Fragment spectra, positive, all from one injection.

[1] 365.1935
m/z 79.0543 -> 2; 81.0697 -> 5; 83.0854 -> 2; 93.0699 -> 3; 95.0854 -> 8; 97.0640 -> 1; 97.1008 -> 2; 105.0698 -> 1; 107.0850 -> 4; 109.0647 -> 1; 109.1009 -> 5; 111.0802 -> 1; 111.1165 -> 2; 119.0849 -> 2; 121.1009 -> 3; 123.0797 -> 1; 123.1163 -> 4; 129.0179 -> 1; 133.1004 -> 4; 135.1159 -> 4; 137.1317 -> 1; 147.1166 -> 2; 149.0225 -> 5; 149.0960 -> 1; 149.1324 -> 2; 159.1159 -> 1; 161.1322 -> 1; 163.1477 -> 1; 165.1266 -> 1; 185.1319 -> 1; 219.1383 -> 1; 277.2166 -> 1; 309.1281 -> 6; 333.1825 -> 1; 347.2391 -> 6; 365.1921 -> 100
By mass alone: 163.1477 C12H19+, 161.1322 C12H17+, 149.1324 C11H17+, 147.1166 C11H15+, 133.1004 C10H13+, 123.1163 C9H15+, 121.1009 C9H13+, 119.0849 C9H11+, 111.1165 C8H15+, 109.1009 C8H13+, 109.0647 C7H9O+, 107.0850 C8H11+, 105.0698 C8H9+, 97.1008 C7H13+, 95.0854 C7H11+, 93.0699 C7H9+, 83.0854 C6H11+, 81.0697 C6H9+, 79.0543 C6H7+. Retention 641 s.

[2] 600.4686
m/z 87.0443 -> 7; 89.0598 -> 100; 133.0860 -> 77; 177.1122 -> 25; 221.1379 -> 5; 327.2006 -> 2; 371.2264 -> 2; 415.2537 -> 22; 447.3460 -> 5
By mass alone: 133.0860 C6H13O3+, 89.0598 C4H9O2+, 87.0443 C4H7O2+. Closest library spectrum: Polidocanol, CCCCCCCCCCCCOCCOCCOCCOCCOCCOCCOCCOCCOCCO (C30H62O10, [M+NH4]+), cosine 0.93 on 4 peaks; too weak to name it. Retention 645 s.

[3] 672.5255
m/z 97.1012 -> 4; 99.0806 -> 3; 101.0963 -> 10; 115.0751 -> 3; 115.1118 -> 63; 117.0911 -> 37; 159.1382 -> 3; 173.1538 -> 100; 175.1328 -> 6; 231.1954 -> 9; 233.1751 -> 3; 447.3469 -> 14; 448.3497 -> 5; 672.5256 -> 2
By mass alone: 173.1538 C10H21O2+, 117.0911 C6H13O2+, 115.1118 C7H15O+, 101.0963 C6H13O+. Retention 654 s.

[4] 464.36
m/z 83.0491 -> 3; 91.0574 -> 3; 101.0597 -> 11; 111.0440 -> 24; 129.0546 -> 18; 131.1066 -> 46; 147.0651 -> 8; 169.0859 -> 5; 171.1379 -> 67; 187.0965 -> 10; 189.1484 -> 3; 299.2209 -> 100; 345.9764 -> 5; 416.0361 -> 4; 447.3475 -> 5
By mass alone: 131.1066 C7H15O2+, 111.0440 C6H7O2+, 101.0597 C5H9O2+. Retention 664 s.

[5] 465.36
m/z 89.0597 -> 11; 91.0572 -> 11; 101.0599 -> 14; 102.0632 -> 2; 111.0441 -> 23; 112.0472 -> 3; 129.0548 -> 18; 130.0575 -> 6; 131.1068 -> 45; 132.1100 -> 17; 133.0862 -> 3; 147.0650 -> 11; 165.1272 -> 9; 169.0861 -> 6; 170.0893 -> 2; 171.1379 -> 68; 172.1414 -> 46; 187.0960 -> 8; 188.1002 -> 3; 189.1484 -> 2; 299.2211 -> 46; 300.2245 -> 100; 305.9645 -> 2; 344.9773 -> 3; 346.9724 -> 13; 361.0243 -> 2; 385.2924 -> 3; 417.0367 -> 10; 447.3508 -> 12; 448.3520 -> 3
By mass alone: 131.1068 C7H15O2+, 129.0548 C6H9O3+, 111.0441 C6H7O2+, 101.0599 C5H9O2+, 89.0597 C4H9O2+. Retention 664 s.

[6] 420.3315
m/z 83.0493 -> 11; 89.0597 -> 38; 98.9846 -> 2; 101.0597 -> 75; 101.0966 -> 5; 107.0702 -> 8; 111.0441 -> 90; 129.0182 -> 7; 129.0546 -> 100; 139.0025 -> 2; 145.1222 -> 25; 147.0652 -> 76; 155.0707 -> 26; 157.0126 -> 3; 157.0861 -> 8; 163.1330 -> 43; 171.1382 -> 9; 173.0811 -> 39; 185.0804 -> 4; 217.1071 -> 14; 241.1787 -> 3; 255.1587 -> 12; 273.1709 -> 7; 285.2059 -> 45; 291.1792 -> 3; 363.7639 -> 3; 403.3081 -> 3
By mass alone: 171.1382 C10H19O2+, 163.1330 C8H19O3+, 157.0861 C8H13O3+, 155.0707 C8H11O3+, 129.0546 C6H9O3+, 111.0441 C6H7O2+, 107.0702 C4H11O3+, 101.0966 C6H13O+, 101.0597 C5H9O2+, 89.0597 C4H9O2+, 83.0493 C5H7O+. Retention 665 s.

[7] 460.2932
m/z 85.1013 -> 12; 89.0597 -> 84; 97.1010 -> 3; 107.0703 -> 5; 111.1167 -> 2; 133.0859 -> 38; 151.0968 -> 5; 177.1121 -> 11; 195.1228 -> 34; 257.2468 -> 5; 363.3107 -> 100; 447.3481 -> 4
By mass alone: 133.0859 C6H13O3+, 107.0703 C4H11O3+, 89.0597 C4H9O2+, 85.1013 C6H13+. Retention 673 s.

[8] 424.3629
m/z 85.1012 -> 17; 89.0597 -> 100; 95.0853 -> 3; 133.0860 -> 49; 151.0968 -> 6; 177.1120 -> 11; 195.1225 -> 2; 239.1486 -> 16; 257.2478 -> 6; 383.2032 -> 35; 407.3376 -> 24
By mass alone: 133.0860 C6H13O3+, 89.0597 C4H9O2+, 85.1012 C6H13+. Retention 677 s.

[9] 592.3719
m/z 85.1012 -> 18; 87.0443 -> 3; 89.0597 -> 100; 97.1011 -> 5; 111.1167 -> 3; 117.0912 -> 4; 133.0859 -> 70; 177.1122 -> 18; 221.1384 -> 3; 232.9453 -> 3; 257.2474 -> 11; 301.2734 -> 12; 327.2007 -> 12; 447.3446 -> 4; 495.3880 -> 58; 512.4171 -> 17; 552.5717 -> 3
By mass alone: 133.0859 C6H13O3+, 89.0597 C4H9O2+, 85.1012 C6H13+. Retention 682 s.

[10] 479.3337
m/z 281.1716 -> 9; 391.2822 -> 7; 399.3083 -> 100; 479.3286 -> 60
No confident match or formula. Retention 699 s.

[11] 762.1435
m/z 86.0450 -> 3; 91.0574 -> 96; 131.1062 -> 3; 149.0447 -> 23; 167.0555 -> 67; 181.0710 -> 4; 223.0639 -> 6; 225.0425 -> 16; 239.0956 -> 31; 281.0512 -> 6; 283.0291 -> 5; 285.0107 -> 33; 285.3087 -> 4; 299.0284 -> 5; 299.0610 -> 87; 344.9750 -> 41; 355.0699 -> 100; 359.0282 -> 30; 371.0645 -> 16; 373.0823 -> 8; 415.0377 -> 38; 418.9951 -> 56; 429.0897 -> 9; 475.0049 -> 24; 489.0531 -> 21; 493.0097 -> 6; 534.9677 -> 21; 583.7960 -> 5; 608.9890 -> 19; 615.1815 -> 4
Likely siloxane background ion. Confidence 0.95. Retention 743 s.

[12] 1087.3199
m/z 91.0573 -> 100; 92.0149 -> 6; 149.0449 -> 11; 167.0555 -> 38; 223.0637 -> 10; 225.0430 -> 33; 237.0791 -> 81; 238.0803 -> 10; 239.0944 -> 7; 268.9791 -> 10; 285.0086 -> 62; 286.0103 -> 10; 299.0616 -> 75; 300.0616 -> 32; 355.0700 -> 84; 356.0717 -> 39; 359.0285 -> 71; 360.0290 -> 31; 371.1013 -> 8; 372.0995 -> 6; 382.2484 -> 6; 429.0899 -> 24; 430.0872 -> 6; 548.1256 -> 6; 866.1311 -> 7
Likely siloxane background ion. Confidence 0.95. Retention 769 s.

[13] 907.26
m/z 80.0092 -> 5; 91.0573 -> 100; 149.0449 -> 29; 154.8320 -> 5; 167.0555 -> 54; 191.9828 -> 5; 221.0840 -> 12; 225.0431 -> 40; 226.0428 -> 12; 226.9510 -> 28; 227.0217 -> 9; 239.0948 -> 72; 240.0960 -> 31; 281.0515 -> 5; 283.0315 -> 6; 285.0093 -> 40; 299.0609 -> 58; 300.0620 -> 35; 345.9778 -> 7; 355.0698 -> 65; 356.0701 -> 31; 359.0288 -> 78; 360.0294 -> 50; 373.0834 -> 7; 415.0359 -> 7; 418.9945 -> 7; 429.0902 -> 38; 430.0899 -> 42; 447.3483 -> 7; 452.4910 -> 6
Likely siloxane background ion. Confidence 0.95. Retention 777 s.

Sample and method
Source given for the study: environmental samples
Instrument: Q Exactive
Study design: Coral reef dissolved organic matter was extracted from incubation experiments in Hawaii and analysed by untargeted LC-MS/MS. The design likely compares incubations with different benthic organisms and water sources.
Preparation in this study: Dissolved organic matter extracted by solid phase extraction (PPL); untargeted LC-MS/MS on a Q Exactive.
Sample: material: coral reef dissolved organic matter (PPL extract); extract: solid phase extraction PPL; setting: coral reef incubation experiment
Dataset: Coral reef DOM - REACTOME Hawaii 2017
MassIVE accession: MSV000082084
